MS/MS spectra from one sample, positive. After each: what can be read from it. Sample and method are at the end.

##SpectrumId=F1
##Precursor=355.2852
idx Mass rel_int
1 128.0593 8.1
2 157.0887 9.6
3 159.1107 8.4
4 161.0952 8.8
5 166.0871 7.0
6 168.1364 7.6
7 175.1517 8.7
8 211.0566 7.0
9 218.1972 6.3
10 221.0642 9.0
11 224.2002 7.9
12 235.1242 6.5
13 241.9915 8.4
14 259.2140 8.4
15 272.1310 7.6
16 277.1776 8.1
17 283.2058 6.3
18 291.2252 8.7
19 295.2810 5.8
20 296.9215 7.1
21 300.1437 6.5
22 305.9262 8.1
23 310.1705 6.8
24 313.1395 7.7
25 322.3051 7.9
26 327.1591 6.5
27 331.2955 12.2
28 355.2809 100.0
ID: Ion formula probably C19H40NaO4+. This ion alone may not settle the call. Retention time: 7.0 min.

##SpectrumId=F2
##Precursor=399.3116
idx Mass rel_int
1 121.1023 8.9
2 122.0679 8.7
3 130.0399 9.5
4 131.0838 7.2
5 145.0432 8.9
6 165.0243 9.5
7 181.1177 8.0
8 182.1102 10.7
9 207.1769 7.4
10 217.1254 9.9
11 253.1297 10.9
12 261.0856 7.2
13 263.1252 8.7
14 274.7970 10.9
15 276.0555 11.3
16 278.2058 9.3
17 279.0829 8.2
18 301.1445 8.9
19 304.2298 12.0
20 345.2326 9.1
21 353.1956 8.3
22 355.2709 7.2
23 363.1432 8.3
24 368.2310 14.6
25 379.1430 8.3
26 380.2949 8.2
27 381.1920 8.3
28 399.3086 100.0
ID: Ion formula probably C21H44NaO5+. This ion alone may not settle the call. Retention time: 7.0 min.

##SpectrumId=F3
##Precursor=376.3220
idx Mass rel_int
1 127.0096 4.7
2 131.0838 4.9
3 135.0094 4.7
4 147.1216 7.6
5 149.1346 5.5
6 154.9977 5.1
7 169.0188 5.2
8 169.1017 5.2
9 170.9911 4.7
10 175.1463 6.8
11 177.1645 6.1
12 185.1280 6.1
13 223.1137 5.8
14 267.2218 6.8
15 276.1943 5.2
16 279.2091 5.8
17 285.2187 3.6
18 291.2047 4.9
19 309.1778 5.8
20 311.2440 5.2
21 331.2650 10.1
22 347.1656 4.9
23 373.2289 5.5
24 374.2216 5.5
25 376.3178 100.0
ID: Ion formula probably C24H42NO2+. Retention time: 7.5 min.

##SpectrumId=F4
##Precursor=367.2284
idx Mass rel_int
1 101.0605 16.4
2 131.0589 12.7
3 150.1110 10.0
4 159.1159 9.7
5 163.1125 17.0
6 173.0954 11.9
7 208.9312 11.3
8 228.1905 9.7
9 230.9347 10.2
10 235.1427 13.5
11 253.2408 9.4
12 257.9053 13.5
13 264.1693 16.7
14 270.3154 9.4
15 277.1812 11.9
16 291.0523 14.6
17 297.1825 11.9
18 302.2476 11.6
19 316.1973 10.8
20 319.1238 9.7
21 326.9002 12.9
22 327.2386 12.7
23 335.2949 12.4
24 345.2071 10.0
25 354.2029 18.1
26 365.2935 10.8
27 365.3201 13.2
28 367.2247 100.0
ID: Ion formula probably C22H32NaO3+. This ion alone may not settle the call. Retention time: 7.7 min.

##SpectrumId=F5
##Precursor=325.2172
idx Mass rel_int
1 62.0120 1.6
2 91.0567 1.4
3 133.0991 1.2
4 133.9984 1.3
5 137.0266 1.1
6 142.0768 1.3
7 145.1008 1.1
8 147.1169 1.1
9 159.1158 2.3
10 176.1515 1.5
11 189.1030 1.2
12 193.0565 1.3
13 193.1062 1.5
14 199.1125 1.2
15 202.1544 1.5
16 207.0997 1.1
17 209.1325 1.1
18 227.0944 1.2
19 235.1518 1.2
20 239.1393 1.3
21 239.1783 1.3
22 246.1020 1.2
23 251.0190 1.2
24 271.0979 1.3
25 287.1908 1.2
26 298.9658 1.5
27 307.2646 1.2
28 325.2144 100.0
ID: Ion formula probably C20H30NaO2+. This ion alone may not settle the call. Retention time: 7.7 min.

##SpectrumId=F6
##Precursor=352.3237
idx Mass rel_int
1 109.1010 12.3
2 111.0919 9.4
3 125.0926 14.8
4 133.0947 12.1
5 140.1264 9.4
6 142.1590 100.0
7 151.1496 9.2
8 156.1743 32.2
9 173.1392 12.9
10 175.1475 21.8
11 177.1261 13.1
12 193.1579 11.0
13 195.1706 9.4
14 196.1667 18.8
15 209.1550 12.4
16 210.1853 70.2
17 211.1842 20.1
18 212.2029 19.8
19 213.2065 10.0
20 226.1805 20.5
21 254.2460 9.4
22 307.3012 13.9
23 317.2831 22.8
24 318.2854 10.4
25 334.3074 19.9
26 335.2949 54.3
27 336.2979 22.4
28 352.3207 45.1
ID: Ion formula probably C22H42NO2+. Retention time: 7.8 min.
Peak assignments: m/z 352.3207 C22H42NO2+ precursor | m/z 335.2949 C22H39O2+ (loss of NH3) | m/z 334.3074 C22H40NO+ (loss of H2O) | m/z 317.2831 C22H37O+ (loss of H2O + NH3) | m/z 307.3012 C21H39O+ (loss of CH3NO) | m/z 254.2460 C16H32NO+ (loss of C6H10O) | m/z 226.1805 C13H24NO2+ | m/z 212.2029 C13H26NO+ | m/z 210.1853 C13H24NO+ | m/z 209.1550 C13H21O2+ | m/z 193.1579 C13H21O+ | m/z 177.1261 C12H17O+ | m/z 175.1475 C13H19+ | m/z 156.1743 C10H22N+ | m/z 151.1496 C11H19+ | m/z 142.1590 C9H20N+ | m/z 109.1010 C8H13+

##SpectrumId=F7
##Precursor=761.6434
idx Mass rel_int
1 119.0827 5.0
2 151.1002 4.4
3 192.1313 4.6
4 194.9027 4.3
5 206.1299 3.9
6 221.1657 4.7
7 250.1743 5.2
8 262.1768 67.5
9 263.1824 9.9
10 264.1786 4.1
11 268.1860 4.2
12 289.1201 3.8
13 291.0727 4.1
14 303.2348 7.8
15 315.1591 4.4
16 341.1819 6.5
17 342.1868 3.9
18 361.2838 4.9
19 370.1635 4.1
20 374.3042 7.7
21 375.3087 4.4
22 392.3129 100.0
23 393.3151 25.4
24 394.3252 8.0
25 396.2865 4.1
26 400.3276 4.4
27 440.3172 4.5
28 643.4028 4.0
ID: Ion formula probably C44H86N2NaO6+. A better scan would help confirm this. Retention time: 7.8 min.
Peak assignments: m/z 394.3252 C22H45NNaO3+ | m/z 303.2348 C20H31O2+ | m/z 268.1860 C13H27NNaO3+ | m/z 262.1768 C14H25NNaO2+ | m/z 221.1657 C13H21N2O+

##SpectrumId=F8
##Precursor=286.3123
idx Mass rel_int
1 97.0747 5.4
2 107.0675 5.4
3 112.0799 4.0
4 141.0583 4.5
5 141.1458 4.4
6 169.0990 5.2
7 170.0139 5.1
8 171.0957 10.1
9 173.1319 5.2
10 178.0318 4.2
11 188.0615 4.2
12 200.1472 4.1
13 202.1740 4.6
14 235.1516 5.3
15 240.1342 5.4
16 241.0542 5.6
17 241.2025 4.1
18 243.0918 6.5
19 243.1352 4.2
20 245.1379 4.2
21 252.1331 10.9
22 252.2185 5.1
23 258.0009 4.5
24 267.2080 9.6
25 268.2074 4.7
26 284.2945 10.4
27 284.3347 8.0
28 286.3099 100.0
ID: Ion formula probably C18H40NO+. A better scan would help confirm this. Retention time: 7.9 min.

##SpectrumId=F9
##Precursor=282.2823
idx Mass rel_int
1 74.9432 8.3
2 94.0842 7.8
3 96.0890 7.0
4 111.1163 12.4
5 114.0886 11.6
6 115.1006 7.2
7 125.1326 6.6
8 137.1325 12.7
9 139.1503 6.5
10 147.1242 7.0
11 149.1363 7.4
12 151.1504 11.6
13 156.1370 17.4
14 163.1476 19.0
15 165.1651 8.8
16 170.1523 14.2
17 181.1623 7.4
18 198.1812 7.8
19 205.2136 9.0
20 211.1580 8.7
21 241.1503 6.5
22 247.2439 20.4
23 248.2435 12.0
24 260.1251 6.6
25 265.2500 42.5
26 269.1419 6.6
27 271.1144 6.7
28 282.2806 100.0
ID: A weak lead: FA 18:1 amide, C18H35NO, [M+H]+. Retention time: 8.2 min.

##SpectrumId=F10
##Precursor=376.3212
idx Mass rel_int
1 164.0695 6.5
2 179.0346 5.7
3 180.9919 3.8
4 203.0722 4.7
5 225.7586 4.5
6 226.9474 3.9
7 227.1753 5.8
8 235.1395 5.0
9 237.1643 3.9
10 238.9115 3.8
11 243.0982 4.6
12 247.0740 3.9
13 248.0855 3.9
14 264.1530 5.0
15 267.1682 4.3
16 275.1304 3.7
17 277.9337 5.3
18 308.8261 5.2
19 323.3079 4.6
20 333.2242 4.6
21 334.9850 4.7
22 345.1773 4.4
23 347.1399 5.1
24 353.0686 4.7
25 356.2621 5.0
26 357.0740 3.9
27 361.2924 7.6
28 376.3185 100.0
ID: Ion formula probably C24H42NO2+. A better scan would help confirm this. Retention time: 8.5 min.

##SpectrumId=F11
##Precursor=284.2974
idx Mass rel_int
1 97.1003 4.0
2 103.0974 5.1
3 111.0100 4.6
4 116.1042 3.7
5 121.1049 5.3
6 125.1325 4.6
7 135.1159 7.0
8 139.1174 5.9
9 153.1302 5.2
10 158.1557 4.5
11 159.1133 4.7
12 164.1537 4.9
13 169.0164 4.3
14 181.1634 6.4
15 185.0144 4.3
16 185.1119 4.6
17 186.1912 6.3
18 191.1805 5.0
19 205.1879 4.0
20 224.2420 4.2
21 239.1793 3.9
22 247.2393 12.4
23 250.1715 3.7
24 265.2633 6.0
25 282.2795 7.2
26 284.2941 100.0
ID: Ion formula probably C18H38NO+. A better scan would help confirm this. Retention time: 9.2 min.

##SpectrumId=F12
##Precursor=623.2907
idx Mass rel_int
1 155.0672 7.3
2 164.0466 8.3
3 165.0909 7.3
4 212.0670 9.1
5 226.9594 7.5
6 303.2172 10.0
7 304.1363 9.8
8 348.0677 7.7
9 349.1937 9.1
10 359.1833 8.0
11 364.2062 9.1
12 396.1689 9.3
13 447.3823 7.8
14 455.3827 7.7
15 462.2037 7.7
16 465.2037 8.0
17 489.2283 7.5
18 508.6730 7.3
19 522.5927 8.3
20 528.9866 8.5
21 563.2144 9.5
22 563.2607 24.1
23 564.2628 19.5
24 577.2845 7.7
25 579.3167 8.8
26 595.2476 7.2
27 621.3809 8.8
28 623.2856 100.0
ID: Ion C36H39N4O6+, likely [M+H]+ of C36H38N4O6; structure open. Likely class: Tetrapyrroles and derivatives. A better scan would help confirm this. Retention time: 9.3 min.
Peak assignments: m/z 623.2856 C36H39N4O6+ precursor | m/z 577.2845 C35H37N4O4+ (loss of CH2O2) | m/z 563.2607 C34H35N4O4+ (loss of C2H4O2) | m/z 563.2144 C34H31N2O6+ (loss of C2H8N2) | m/z 396.1689 C25H22N3O2+ | m/z 364.2062 C27H26N+ | m/z 212.0670 C8H10N3O4+ | m/z 165.0909 C10H13O2+ | m/z 155.0672 C3H11N2O5+

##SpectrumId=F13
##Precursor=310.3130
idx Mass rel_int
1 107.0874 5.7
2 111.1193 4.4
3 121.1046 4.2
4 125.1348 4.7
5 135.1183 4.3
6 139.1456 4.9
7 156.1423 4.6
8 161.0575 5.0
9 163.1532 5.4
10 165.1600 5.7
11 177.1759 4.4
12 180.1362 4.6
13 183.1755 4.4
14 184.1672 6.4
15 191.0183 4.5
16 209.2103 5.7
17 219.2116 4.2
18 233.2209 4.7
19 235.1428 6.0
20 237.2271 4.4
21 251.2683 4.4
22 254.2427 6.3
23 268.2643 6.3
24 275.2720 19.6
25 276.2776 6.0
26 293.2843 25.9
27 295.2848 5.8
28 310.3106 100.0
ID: Ion formula probably C20H40NO+. Retention time: 9.3 min.

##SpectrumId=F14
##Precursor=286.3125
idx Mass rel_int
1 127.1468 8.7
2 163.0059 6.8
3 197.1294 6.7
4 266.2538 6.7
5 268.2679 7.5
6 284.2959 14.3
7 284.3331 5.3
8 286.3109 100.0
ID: The ion is C18H40NO+. A better scan would help confirm this. Retention time: 9.4 min.

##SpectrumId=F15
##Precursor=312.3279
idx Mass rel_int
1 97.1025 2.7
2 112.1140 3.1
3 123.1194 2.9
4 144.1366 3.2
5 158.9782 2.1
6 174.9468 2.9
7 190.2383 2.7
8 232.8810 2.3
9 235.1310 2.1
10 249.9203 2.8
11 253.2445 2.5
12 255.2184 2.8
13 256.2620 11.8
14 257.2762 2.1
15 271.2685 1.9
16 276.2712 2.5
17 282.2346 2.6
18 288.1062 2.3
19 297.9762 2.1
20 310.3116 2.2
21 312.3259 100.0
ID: Ion formula probably C20H42NO+. A better scan would help confirm this. Retention time: 9.5 min.

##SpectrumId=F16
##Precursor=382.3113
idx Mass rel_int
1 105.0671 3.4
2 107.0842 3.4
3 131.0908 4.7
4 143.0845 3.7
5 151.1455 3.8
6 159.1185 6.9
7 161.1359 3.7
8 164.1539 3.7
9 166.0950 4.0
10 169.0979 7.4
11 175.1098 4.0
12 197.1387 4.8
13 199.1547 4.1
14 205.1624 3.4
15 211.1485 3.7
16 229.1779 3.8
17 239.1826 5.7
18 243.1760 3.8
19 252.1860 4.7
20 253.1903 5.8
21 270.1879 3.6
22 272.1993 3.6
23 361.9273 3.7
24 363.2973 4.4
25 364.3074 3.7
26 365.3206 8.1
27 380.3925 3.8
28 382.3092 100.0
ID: The ion is C24H41NNaO+. This ion alone may not settle the call. Retention time: 9.7 min.

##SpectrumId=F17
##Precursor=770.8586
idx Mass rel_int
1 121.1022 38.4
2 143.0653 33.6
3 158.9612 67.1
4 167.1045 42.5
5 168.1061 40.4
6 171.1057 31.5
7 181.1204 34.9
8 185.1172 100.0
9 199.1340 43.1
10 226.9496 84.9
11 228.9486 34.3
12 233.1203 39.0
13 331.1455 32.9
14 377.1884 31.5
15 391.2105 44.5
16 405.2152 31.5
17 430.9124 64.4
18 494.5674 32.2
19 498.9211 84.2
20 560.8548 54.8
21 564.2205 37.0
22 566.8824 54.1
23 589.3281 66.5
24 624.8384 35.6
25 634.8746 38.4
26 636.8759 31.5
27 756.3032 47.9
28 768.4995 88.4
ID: Probably not a sample metabolite as such: salt cluster ion, C11H7O18F6Na10+. A better scan would help confirm this. Retention time: 9.8 min.

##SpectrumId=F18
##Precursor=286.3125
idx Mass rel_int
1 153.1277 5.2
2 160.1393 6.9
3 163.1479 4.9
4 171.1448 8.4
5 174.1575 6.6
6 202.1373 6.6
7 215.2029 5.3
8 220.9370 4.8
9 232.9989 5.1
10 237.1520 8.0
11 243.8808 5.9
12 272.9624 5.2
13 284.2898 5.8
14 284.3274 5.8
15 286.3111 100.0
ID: The ion is C18H40NO+. A better scan would help confirm this. Retention time: 10.0 min.

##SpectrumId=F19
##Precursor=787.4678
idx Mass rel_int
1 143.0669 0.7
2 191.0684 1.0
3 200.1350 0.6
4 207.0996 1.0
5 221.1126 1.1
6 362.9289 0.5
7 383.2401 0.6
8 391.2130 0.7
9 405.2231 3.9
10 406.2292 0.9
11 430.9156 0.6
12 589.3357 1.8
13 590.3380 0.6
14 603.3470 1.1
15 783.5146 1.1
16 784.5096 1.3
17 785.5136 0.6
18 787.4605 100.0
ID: Likely Dinactin, CCC1CC2CCC(O2)C(C)C(=O)OC(C)CC2CCC(O2)C(C)C(=O)OC(CC)CC2CCC(O2)C(C)C(=O)OC(C)CC2CCC(O2)C(C)C(=O)O1 or a close isomer (C42H68O12, [M+Na]+). Likely class: Macrolides and analogues. Retention time: 10.1 min.
Candidates for C42H68O12 [M+Na]+, with the chance of each: Dinactin, CCC1CC2CCC(O2)C(C)C(=O)OC(C)CC2CCC(O2)C(C)C(=O)OC(CC)CC2CCC(O2)C(C)C(=O)OC(C)CC2CCC(O2)C(C)C(=O)O1, p=67% | CCC1CC2CCC(O2)C(C)C(=O)OC(CC)CC2CCC(O2)C(C)C(=O)OC(C)CC2CCC(O2)C(C)C(=O)OC(CC)CC2CCC(CC(=O)O1)O2 (in silico), p=5% | something else, p=28%
Peak assignments: m/z 787.4605 C42H68NaO12+ precursor | m/z 221.1126 C11H18NaO3+ | m/z 143.0669 C5H12NaO3+

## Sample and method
Species: Cyanobacteria
Acquired on: maXis
Preparation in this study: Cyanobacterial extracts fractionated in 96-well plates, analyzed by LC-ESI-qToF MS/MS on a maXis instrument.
Method: LC-ESI-qToF MS/MS, maXis
Title: Cyanobacteria
